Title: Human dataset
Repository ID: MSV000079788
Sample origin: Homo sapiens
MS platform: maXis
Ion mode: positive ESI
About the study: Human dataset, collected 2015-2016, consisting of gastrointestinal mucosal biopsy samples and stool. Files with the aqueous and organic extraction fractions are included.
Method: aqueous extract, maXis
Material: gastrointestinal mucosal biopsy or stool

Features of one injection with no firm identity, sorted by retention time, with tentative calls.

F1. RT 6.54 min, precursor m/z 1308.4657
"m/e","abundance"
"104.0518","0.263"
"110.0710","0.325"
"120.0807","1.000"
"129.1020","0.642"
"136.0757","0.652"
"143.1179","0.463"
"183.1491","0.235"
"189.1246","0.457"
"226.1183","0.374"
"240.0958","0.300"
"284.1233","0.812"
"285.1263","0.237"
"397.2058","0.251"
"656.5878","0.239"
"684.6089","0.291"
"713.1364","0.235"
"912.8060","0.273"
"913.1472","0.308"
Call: Unknown.

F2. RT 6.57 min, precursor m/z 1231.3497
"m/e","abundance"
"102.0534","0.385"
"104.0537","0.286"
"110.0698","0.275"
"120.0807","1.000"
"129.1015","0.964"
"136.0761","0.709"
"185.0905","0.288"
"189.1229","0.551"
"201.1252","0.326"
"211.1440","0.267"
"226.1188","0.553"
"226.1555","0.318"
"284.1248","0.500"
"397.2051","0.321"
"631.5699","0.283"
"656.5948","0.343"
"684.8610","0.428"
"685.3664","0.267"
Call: Low-mass fragments fit 102.0534 C4H8NO2+.

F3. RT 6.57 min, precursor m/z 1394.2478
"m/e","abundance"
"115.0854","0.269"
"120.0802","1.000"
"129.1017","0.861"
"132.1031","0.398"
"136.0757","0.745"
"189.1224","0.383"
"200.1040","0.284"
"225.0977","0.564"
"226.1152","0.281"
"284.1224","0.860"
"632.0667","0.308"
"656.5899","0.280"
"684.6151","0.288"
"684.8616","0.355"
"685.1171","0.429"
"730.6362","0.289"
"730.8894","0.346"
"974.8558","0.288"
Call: Low-mass fragments fit 132.1031 C6H14NO2+, 115.0854 C5H11N2O+.

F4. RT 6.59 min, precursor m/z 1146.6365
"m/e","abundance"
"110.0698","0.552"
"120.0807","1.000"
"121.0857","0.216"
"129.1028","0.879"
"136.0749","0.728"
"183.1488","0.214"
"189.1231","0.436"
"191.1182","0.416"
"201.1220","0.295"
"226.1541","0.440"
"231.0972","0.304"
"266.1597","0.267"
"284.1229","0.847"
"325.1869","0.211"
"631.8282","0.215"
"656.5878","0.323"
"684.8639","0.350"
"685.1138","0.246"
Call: No annotation.

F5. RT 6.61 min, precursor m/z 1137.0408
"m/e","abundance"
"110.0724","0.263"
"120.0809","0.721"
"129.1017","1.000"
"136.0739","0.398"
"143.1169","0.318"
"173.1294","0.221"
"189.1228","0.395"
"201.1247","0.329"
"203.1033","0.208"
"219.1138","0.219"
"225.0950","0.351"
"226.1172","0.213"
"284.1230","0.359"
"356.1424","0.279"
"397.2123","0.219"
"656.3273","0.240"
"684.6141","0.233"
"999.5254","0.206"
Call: Unassigned.

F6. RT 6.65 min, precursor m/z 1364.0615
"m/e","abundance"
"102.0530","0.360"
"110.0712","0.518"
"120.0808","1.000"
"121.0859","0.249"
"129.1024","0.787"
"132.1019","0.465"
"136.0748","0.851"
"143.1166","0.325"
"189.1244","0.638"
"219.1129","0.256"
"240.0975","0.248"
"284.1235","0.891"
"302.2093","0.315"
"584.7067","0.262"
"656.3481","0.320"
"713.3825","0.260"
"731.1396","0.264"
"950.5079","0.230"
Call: Low-mass fragments fit 102.0530 C4H8NO2+.

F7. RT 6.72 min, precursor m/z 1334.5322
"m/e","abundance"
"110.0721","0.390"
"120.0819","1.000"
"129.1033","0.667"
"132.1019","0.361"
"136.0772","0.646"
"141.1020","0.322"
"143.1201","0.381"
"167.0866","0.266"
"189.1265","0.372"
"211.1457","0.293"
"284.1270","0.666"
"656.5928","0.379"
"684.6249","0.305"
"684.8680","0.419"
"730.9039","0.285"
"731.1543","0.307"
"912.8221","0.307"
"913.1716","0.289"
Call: Unknown.

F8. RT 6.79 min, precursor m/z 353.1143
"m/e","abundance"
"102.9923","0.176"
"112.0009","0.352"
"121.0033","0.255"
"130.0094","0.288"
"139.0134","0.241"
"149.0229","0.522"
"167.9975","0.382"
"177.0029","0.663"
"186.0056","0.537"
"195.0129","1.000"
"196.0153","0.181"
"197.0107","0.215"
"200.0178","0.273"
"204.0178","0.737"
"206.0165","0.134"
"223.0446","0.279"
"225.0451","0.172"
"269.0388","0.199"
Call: Low-mass fragments fit 112.0009 C4H2NO3+.

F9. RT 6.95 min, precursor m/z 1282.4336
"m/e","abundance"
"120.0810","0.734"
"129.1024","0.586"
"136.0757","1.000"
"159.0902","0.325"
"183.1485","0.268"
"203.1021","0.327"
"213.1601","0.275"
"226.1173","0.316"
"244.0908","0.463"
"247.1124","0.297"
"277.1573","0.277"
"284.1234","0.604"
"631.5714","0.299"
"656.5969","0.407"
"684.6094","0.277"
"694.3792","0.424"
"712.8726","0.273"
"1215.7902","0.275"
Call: Unknown.

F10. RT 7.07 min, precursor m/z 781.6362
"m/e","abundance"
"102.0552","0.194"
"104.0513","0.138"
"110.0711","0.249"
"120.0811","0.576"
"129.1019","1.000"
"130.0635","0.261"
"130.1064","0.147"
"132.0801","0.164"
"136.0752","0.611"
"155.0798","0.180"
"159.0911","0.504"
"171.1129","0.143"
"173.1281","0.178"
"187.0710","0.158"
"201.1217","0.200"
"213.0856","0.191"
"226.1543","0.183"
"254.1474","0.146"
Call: Low-mass fragments fit 102.0552 C4H8NO2+.

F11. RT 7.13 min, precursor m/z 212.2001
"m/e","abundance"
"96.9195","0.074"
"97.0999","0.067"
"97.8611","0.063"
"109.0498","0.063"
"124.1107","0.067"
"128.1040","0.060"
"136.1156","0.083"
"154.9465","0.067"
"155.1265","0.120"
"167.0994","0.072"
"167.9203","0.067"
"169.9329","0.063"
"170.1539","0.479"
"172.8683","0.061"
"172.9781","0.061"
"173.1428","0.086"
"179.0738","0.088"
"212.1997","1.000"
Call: Best ion formula, uncertain: C13H26NO+.

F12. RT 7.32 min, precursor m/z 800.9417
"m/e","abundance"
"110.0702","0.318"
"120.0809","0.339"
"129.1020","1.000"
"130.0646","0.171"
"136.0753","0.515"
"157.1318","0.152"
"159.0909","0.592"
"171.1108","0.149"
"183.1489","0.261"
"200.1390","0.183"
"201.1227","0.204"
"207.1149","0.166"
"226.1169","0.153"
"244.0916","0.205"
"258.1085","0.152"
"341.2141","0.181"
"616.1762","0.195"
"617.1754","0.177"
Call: Not annotated.

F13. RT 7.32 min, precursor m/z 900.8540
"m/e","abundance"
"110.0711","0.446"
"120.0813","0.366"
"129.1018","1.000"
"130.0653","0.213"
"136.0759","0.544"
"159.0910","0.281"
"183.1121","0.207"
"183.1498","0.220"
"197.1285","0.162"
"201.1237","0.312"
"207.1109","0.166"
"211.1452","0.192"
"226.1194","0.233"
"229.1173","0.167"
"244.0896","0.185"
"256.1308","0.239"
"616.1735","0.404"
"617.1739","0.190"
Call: Low-mass fragments fit 130.0653 C9H8N+. Possible markers: 130.0653 (indole methylene).

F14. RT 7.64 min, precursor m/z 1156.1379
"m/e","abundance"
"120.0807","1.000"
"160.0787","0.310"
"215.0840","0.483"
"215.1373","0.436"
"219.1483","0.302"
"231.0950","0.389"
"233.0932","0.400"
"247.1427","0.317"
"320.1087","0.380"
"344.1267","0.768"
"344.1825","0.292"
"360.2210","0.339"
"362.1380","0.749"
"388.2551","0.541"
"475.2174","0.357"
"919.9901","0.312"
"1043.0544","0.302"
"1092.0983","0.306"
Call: Not annotated.

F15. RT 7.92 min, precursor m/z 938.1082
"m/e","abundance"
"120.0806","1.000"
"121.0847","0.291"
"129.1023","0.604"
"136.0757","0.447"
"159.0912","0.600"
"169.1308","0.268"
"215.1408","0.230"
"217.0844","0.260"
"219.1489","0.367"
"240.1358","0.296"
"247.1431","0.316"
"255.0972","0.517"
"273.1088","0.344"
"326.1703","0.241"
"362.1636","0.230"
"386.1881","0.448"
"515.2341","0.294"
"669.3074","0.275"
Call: Not annotated.

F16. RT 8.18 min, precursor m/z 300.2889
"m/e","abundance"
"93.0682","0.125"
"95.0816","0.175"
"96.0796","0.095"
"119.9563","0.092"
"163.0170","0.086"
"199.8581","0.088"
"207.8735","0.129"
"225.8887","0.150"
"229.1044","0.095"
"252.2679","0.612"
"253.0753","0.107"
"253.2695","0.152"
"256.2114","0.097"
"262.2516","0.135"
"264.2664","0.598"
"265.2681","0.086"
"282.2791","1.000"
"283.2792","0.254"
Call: Tentatively the lipid SPB 18:1;O2 (C18H37NO2, [M+H]+).
Peaks:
  93.0682 C7H9+
  96.0796 C6H10N+
  252.2679 C17H34N+ (CH4O2 lost)
  264.2664 C18H34N+ (2 H2O lost)
  282.2791 C18H36NO+ (H2O lost)

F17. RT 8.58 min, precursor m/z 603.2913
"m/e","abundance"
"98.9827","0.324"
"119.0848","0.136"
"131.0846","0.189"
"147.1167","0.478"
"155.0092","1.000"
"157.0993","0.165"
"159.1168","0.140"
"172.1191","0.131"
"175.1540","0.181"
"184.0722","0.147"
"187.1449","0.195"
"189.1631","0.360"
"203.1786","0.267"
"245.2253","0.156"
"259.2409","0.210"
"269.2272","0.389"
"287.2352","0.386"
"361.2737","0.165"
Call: Probably LPI 20:4, C29H49O12P, as [M+H-H2O]+. A better scan would help confirm this.
Peaks:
  98.9827 H4O4P+
  119.0848 C9H11+
  131.0846 C10H11+
  147.1167 C11H15+
  155.0092 C3H8O5P+
  157.0993 C12H13+
  159.1168 C12H15+
  189.1631 C14H21+
  203.1786 C15H23+
  245.2253 C18H29+
  259.2409 C19H31+
  269.2272 C20H29+
  287.2352 C20H31O+
  361.2737 C23H37O3+

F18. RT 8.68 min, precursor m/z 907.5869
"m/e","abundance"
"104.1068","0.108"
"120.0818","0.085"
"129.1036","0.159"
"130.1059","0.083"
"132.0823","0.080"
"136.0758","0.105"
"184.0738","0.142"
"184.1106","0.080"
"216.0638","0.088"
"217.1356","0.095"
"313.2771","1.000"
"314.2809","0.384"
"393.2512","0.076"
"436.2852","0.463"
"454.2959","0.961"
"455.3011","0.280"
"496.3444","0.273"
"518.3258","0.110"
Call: Best ion formula, uncertain: C42H89N2O14P2+. A better scan would help confirm this.
Peaks:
  104.1068 C5H14NO+
  136.0758 C8H10NO+
  518.3258 C26H48NO9+

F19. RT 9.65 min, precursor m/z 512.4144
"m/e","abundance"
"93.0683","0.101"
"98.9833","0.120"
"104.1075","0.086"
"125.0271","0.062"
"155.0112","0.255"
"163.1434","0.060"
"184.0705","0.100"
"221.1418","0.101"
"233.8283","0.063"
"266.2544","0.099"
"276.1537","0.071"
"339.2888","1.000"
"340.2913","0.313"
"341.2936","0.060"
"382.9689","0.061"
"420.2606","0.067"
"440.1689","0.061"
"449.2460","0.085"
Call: Low-mass fragments fit 104.1075 C5H14NO+.

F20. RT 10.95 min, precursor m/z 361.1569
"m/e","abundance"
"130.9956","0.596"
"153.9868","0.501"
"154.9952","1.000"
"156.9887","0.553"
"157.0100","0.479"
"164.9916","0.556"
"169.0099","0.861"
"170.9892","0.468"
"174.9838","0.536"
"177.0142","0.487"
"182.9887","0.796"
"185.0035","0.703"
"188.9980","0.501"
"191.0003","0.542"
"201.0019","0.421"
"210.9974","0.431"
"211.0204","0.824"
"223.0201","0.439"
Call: Formula candidates: C13H26N2NaO8+ (score 0.11, explains 91%).

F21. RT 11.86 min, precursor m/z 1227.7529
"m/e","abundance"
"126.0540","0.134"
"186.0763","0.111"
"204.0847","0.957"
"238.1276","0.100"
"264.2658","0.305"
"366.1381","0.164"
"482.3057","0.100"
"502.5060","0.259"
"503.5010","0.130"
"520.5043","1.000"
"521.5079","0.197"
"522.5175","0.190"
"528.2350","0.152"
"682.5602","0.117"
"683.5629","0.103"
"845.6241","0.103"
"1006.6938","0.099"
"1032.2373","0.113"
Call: Best ion formula, uncertain: C60H111N2O23+.
Peaks:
  126.0540 C6H8NO2+
  186.0763 C8H12NO4+
  204.0847 C8H14NO5+
  238.1276 C9H20NO6+
  264.2658 C18H34N+
  366.1381 C14H24NO10+

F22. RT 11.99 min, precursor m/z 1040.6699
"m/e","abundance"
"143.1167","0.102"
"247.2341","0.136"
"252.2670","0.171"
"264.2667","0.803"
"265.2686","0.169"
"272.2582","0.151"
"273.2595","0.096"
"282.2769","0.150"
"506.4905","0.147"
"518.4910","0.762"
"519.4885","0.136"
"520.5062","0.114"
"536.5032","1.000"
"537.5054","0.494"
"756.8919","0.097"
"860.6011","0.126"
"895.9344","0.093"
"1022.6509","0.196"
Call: Best ion formula, uncertain: C52H98NO19+.
Peaks:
  252.2670 C17H34N+
  264.2667 C18H34N+
  272.2582 C16H34NO2+
  273.2595 C20H33+
  282.2769 C18H36NO+
  506.4905 C33H64NO2+
  518.4910 C34H64NO2+
  519.4885 C38H63+
  860.6011 C46H86NO13+
  1022.6509 C52H96NO18+ (H2O lost)

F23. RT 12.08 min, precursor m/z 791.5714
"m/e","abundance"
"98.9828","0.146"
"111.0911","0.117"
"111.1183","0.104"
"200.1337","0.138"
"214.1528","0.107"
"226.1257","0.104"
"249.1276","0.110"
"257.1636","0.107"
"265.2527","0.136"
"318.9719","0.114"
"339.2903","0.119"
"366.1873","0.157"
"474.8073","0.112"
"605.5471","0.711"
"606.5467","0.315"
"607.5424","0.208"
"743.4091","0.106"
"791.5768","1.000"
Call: Best ion formula, uncertain: C46H81NO7P+. What was isolated is the M+1 isotope of that ion.

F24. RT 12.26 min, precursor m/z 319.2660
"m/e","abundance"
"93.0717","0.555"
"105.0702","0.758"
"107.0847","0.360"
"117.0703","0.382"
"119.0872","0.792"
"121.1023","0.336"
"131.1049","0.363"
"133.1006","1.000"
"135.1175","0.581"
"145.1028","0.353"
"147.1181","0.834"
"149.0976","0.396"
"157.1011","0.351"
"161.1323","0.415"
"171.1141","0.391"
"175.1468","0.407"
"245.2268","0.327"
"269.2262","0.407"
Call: Tentatively the lipid FA 20:4 methyl ester (C21H34O2, [M+H]+).
Peaks:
  105.0702 C8H9+
  107.0847 C8H11+
  117.0703 C9H9+
  121.1023 C9H13+
  131.1049 C7H15O2+
  133.1006 C10H13+
  135.1175 C10H15+
  147.1181 C11H15+
  157.1011 C12H13+
  161.1323 C12H17+
  175.1468 C13H19+
  245.2268 C18H29+ (C3H6O2 lost)
  269.2262 C20H29+ (CH6O2 lost)

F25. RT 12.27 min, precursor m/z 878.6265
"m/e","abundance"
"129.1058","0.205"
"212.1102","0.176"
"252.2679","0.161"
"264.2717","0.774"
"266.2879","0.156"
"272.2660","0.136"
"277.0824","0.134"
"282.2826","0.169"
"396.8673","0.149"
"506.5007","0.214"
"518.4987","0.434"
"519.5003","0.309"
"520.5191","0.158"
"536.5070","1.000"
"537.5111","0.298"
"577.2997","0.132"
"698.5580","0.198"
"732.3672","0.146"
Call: Tentatively the lipid Hex2Cer 34:1;O3 (C46H87NO14, [M+H]+). A better scan would help confirm this.
Peaks:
  212.1102 C7H18NO6+
  252.2679 C17H34N+
  277.0824 C18H13O3+
  536.5070 C34H66NO3+
  698.5580 C40H76NO8+
